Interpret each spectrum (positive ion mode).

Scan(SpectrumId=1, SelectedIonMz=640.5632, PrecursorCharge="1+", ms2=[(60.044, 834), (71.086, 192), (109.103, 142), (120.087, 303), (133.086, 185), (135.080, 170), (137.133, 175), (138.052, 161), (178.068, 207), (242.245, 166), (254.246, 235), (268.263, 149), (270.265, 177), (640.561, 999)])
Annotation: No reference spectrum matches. No confident formula. Fragments with one fitting formula: 137.133 C10H17+, 133.086 C6H13O3+, 60.044 C2H6NO+. Often a marker: 133.086 (polyethylene glycol unit); isomers are possible. RT 14.0 min.

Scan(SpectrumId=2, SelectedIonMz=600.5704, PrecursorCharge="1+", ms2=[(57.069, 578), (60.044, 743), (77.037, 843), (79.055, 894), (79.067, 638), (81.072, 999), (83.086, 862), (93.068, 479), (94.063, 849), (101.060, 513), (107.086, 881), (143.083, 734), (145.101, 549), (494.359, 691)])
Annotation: Ion formula probably C40H74NO2+. This scan alone may not settle the call. RT 13.9 min.

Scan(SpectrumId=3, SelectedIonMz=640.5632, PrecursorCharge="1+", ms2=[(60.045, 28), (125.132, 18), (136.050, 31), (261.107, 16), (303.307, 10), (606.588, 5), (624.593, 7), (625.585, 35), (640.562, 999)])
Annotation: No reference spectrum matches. No confident formula. Fragments with one fitting formula: 125.132 C9H17+, 60.045 C2H6NO+. RT 13.9 min.

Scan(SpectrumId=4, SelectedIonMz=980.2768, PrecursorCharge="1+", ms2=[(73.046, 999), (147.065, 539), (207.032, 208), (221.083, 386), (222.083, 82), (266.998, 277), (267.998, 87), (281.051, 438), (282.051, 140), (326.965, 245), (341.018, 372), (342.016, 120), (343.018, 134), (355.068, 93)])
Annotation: Likely siloxane background ion. Confidence 0.95. RT 13.9 min.

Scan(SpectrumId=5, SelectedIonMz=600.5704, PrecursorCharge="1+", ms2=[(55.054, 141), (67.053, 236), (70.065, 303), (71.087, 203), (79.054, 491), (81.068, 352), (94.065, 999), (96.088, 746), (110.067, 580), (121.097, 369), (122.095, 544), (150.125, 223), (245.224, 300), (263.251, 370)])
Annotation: Ion formula probably C40H74NO2+. This scan alone may not settle the call. RT 13.9 min.

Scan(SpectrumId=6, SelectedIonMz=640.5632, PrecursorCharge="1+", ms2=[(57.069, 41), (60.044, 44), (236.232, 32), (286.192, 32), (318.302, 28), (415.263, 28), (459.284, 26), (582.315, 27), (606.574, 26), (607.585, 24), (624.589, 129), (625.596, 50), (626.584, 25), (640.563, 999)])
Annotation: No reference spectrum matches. No confident formula. Precursor loses H2S to 606.574. Fragments with one fitting formula: 60.044 C2H6NO+, 57.069 C4H9+. RT 14.0 min.

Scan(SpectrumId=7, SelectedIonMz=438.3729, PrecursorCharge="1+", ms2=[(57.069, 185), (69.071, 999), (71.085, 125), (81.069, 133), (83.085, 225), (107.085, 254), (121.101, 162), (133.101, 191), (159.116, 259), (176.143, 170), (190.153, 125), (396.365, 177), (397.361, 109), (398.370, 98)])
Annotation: Ion formula probably C30H48NO+. This scan alone may not settle the call. Confidence 0.73. RT 14.0 min.
Fragment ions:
- m/z 57.069 C4H9+
- m/z 69.071 C5H9+
- m/z 71.085 C5H11+
- m/z 81.069 C6H9+
- m/z 83.085 C6H11+
- m/z 107.085 C8H11+
- m/z 121.101 C9H13+
- m/z 133.101 C10H13+
- m/z 159.116 C12H15+
- m/z 176.143 C12H18N+
- m/z 396.365 C28H46N+ (loss of C2H2O)

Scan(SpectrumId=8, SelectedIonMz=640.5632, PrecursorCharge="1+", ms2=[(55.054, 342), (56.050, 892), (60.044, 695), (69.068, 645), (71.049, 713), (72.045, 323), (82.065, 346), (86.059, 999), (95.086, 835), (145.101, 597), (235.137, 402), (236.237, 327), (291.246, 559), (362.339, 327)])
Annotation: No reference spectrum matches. No confident formula. Fragments with one fitting formula: 145.101 C11H13+, 95.086 C7H11+, 82.065 C5H8N+, 72.045 C3H6NO+, 60.044 C2H6NO+, 56.050 C3H6N+, 55.054 C4H7+. RT 14.1 min.

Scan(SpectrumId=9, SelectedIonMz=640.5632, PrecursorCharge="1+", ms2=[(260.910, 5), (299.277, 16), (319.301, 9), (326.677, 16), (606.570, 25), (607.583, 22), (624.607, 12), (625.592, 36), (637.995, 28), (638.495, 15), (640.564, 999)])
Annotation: Likely inorganic or metal-containing ion. Confidence 0.65. RT 13.9 min.

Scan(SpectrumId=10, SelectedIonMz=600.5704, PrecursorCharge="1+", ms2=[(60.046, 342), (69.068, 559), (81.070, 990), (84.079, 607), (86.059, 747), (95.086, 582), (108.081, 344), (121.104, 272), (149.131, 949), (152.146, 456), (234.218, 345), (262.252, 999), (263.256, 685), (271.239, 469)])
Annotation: Ion formula probably C40H74NO2+. Some main peaks are unassigned, so the spectrum may be mixed. RT 13.9 min.

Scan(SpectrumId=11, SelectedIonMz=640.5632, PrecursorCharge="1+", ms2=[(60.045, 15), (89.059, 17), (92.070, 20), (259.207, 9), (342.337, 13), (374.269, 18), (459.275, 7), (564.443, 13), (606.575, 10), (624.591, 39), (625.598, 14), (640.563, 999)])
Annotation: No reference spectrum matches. No confident formula. Precursor loses H2S to 606.575. Fragments with one fitting formula: 92.070 C3H10NO2+, 89.059 C4H9O2+, 60.045 C2H6NO+. Often a marker: 89.059 (polyethylene glycol unit); isomers are possible. RT 14.1 min.

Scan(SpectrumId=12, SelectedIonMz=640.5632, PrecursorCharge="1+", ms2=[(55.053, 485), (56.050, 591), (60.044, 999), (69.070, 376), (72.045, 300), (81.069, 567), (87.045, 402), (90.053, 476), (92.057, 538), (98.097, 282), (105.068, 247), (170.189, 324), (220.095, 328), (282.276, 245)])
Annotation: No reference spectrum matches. No confident formula. Fragments with one fitting formula: 170.189 C11H24N+, 98.097 C6H12N+, 87.045 C4H7O2+, 81.069 C6H9+, 72.045 C3H6NO+, 69.070 C5H9+, 60.044 C2H6NO+, 56.050 C3H6N+. RT 14.1 min.

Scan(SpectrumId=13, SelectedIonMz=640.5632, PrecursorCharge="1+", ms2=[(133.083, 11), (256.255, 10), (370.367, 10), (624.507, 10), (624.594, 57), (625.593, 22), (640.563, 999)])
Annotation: Likely inorganic or metal-containing ion. Confidence 0.65. RT 14.0 min.

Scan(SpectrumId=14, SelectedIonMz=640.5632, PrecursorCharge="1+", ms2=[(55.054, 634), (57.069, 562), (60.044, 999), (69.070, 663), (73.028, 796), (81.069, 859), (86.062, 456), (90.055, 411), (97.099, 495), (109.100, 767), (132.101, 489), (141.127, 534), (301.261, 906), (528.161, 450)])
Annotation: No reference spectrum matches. Tentative formulas, best first: C42H74NO3+ 0.09. Fragments with one fitting formula: 141.127 C9H17O+, 90.055 C3H8NO2+, 81.069 C6H9+, 73.028 C3H5O2+, 69.070 C5H9+, 60.044 C2H6NO+, 57.069 C4H9+, 55.054 C4H7+. RT 14.0 min.

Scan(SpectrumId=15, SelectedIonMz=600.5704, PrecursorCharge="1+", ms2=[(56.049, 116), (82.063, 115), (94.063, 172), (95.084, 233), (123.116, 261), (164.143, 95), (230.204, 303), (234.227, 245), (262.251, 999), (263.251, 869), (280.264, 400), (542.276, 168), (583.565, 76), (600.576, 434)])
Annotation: Ion formula probably C40H74NO2+. This scan alone may not settle the call. Confidence 0.86. RT 13.9 min.
Fragment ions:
- m/z 56.049 C3H6N+
- m/z 123.116 C9H15+
- m/z 164.143 C11H18N+
- m/z 230.204 C17H26+•
- m/z 262.251 C18H32N+
- m/z 280.264 C18H34NO+
- m/z 600.576 C40H74NO2+ (precursor)

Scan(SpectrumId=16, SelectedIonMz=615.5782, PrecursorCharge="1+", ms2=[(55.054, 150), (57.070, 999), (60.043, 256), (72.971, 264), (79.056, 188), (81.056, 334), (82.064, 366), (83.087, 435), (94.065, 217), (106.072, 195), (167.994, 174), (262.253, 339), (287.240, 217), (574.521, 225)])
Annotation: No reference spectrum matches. No confident formula. Fragments with one fitting formula: 94.065 C6H8N+, 60.043 C2H6NO+, 57.070 C4H9+, 55.054 C4H7+. RT 13.9 min.

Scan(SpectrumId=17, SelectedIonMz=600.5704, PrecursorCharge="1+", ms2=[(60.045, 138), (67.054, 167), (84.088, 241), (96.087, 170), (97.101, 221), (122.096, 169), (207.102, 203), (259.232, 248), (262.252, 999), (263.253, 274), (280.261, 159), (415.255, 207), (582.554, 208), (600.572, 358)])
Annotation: Ion formula probably C40H74NO2+. This scan alone may not settle the call. RT 13.9 min.

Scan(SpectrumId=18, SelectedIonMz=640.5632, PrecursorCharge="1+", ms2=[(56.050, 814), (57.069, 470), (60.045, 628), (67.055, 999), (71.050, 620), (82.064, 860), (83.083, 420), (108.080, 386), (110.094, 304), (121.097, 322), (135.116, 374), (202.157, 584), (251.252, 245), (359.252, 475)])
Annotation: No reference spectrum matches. No confident formula. Fragments with one fitting formula: 135.116 C10H15+, 121.097 C4H13N2O2+, 108.080 C7H10N+, 82.064 C5H8N+, 71.050 C4H7O+, 67.055 C5H7+, 60.045 C2H6NO+, 57.069 C4H9+, 56.050 C3H6N+. RT 14.1 min.

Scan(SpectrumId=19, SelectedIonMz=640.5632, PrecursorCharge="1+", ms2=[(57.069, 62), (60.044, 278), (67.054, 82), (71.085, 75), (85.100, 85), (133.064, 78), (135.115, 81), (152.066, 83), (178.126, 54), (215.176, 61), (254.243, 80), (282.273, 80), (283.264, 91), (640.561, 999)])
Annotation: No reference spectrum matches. No confident formula. Fragments with one fitting formula: 85.100 C6H13+, 71.085 C5H11+, 67.054 C5H7+, 60.044 C2H6NO+, 57.069 C4H9+. RT 14.1 min.

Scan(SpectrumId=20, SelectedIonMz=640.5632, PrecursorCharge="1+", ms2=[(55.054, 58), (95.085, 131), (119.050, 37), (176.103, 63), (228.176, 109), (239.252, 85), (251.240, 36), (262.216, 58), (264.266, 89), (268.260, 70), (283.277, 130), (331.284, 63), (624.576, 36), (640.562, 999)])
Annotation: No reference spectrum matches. No confident formula. Fragments with one fitting formula: 95.085 C7H11+, 55.054 C4H7+. RT 14.0 min.

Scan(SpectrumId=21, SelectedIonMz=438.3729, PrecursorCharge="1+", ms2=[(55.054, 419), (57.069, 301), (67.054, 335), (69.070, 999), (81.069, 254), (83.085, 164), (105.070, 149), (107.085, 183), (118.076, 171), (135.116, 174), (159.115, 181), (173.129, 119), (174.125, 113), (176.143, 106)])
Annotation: Ion formula probably C30H48NO+. This scan alone may not settle the call. Confidence 0.83. RT 14.0 min.
Fragment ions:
- m/z 55.054 C4H7+
- m/z 57.069 C4H9+
- m/z 67.054 C5H7+
- m/z 69.070 C5H9+
- m/z 81.069 C6H9+
- m/z 83.085 C6H11+
- m/z 105.070 C8H9+
- m/z 107.085 C8H11+
- m/z 135.116 C10H15+
- m/z 176.143 C12H18N+

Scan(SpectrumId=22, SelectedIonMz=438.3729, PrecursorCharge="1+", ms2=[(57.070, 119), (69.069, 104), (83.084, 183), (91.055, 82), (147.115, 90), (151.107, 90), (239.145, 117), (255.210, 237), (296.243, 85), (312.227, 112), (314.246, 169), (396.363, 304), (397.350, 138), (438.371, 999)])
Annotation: Ion formula probably C30H48NO+. This scan alone may not settle the call. RT 14.0 min.

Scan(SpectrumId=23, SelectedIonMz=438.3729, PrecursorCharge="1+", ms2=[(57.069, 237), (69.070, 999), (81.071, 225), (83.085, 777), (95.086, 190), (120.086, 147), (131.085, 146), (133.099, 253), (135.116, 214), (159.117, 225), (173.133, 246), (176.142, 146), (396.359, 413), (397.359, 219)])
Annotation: Ion formula probably C30H48NO+. This scan alone may not settle the call. Confidence 0.76. RT 14.0 min.
Fragment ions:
- m/z 57.069 C4H9+
- m/z 69.070 C5H9+
- m/z 83.085 C6H11+
- m/z 95.086 C7H11+
- m/z 131.085 C10H11+
- m/z 135.116 C10H15+
- m/z 159.117 C12H15+
- m/z 173.133 C13H17+

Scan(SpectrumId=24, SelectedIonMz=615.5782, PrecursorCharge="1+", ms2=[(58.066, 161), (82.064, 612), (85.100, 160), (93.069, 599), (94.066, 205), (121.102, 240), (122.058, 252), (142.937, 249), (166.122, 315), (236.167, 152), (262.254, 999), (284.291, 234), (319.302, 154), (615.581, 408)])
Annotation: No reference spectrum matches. No confident formula. Fragments with one fitting formula: 121.102 C9H13+, 94.066 C6H8N+, 93.069 C7H9+, 82.064 C5H8N+. RT 13.9 min.

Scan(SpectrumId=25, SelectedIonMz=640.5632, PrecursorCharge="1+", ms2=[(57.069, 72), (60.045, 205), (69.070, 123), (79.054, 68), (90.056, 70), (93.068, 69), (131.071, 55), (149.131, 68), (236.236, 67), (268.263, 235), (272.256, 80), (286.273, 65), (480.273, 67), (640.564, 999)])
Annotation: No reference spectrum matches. No confident formula. Fragments with one fitting formula: 90.056 C3H8NO2+, 79.054 C6H7+, 69.070 C5H9+. RT 14.1 min.

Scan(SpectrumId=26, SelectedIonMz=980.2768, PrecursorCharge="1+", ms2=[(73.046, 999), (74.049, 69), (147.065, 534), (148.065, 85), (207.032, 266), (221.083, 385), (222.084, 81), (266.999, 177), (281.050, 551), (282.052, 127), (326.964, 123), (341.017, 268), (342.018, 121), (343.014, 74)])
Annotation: Likely siloxane background ion. Confidence 0.95. RT 14.0 min.

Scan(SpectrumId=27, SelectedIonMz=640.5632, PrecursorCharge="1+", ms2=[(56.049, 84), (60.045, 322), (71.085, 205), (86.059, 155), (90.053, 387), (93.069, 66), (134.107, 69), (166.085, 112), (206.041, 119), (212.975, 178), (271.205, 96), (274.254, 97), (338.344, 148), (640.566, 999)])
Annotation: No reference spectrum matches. No confident formula. Fragments with one fitting formula: 93.069 C7H9+, 86.059 C4H8NO+, 71.085 C5H11+, 60.045 C2H6NO+, 56.049 C3H6N+. RT 14.0 min.

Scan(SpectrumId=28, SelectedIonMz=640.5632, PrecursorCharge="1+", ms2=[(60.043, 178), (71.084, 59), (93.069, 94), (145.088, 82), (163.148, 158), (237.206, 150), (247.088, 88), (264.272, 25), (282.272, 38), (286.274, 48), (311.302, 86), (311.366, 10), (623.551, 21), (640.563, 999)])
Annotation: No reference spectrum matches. No confident formula. Fragments with one fitting formula: 163.148 C12H19+, 93.069 C7H9+. RT 13.9 min.

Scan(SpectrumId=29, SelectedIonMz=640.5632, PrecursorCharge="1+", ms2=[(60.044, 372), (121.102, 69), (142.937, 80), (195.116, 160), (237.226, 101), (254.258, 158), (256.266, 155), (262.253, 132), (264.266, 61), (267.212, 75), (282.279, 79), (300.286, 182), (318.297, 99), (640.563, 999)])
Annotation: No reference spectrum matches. No confident formula. Fragments with one fitting formula: 121.102 C9H13+, 60.044 C2H6NO+. RT 14.0 min.

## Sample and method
Organism or sample type: Tunicata
Acquired on: 6545 Q-TOF LC/MS
Preparation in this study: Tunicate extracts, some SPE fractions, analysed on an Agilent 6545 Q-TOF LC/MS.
Method: Agilent 6545 Q-TOF LC/MS
Material: tunicate
Study: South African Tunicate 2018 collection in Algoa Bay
